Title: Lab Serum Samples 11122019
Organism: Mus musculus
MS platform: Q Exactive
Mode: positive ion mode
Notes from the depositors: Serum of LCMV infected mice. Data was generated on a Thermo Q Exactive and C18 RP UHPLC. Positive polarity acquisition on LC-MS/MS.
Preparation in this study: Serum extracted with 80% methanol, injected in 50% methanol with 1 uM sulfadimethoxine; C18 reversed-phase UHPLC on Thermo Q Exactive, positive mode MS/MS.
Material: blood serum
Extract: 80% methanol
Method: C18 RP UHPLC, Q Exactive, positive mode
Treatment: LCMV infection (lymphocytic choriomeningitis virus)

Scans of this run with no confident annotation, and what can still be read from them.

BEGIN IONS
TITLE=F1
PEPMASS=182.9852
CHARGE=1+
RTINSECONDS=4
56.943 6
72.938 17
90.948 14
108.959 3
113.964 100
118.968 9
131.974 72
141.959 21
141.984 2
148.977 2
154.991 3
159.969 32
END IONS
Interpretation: Likely inorganic or metal-containing ion.

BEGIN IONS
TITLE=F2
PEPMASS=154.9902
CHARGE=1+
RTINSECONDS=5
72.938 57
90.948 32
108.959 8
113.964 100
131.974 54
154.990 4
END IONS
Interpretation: Likely inorganic or metal-containing ion.

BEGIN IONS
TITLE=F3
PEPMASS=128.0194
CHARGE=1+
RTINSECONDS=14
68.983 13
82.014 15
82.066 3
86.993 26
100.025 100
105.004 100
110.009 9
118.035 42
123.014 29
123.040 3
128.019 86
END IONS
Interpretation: Likely magnesium adduct ion: MgC3H6NO3+.

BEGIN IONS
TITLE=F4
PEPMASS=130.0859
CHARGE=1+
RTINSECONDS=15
56.050 3
84.045 100 C4H6NO+ loss of C2H6O
84.081 75 C5H10N+ loss of CH2O2
85.029 5 C4H5O2+ loss of C2H7N
102.055 3
130.086 26 C6H12NO2+ (precursor)
END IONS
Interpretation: Tentatively Pipecolic acid, O=C(O)C1CCCCN1 (C6H11NO2, [M+H]+).
Structure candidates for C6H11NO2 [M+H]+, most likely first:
- 0.70 Pipecolic acid, O=C(O)C1CCCCN1
- 0.30 other

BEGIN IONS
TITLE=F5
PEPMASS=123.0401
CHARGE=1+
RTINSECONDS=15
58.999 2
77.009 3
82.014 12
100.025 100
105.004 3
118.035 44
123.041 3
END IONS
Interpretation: Likely magnesium adduct ion: MgC4H7N2O+.

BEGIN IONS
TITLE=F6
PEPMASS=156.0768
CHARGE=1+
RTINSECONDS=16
74.097 46
83.061 4
93.045 3
95.061 6 C5H7N2+ loss of CH3NO2
96.969 4
110.072 100 C5H8N3+ histidine immonium
112.053 4
130.063 31
156.077 15 C6H10N3O2+ (precursor)
END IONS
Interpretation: Likely histidine, NC(Cc1c[nH]cn1)C(=O)O (C6H9N3O2, [M+H]+).
Structure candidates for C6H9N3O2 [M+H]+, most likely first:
- 0.89 histidine, NC(Cc1c[nH]cn1)C(=O)O
- 0.11 other

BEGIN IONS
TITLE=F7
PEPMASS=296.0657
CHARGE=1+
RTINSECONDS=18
86.097 15 C5H12N+
104.107 100 C5H14NO+ choline
120.003 5
134.019 6
169.986 12
236.993 28 C5H11KO6P+ loss of C3H9N
296.066 27 C8H20KNO6P+ (precursor)
END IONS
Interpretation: Likely Glycero-3-phosphocholine, C[N+](C)(C)CCOP(=O)([O-])OCC(O)CO (C8H20NO6P, [M+K]+).
Structure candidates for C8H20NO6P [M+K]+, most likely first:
- 0.79 Glycero-3-phosphocholine, C[N+](C)(C)CCOP(=O)([O-])OCC(O)CO
- 0.21 other

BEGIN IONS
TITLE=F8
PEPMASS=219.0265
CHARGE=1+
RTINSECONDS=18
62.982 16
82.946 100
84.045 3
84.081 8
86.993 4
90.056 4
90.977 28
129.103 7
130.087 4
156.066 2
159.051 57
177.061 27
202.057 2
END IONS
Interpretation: Unassigned.

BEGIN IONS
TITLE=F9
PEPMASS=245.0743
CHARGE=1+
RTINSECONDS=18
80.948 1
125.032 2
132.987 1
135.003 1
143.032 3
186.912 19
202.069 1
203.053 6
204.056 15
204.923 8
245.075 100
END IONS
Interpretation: Ion formula probably C7H14N2NaO6+.

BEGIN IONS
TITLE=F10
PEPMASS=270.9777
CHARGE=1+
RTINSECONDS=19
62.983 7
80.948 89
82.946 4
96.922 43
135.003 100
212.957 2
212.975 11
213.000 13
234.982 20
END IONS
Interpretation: Likely inorganic or metal-containing ion.

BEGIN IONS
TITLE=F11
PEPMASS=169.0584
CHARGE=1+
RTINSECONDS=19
98.035 3
123.056 3
124.037 7 C4H7NNaO2+ loss of CH3NO
126.030 11
141.041 32
151.048 100 C5H8N2NaO2+ loss of H2O
152.010 7
152.032 41 C5H7NNaO3+ loss of NH3
169.057 13 C5H10N2NaO3+ (precursor)
END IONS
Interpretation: Likely Glutamine, NC(=O)CCC(N)C(=O)O (C5H10N2O3, [M+Na]+). Likely class: Carboxylic acids and derivatives.
Structure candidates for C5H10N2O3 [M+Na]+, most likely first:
- 0.83 Glutamine, NC(=O)CCC(N)C(=O)O
- 0.17 other

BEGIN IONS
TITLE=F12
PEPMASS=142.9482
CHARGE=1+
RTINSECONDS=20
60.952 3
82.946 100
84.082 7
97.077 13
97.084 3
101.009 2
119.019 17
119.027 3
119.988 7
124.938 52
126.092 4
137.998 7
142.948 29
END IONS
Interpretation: Losses from the precursor: H2O to 124.938.

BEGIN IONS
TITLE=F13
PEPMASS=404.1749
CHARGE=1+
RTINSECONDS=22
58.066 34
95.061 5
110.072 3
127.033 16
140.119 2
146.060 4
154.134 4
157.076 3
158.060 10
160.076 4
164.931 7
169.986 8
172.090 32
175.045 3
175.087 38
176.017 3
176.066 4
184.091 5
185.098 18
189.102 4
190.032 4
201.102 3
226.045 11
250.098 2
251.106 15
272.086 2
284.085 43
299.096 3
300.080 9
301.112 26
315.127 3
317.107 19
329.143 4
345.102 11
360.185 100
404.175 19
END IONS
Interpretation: Losses from the precursor: CO2 to 360.185, C3H9N to 345.102. Low-mass fragments fit 158.060 C10H8NO+.

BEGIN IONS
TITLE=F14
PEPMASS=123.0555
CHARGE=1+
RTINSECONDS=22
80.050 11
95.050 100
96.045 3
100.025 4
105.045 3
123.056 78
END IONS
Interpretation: Ion formula C6H7N2O+; adduct and structure open.

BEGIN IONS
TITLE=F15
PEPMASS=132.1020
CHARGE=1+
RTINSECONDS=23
69.071 4 C5H9+ loss of CH5NO2
86.097 100 C5H12N+ loss of CH2O2
90.056 34 C3H8NO2+ loss of C3H6
END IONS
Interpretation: [M+H]+ of C6H13NO2; a weak lead is Leucine, CC(C)CC(N)C(=O)O or something close to it. Likely class: Carboxylic acids and derivatives.
Structure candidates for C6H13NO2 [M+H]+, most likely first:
- 0.55 Leucine, CC(C)CC(N)C(=O)O
- 0.06 Isoleucine, CCC(C)C(N)C(=O)O
- 0.39 other

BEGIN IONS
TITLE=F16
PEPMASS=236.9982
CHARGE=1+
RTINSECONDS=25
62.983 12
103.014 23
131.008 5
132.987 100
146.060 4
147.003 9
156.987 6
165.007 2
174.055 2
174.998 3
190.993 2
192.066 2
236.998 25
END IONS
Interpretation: Likely inorganic or metal-containing ion.
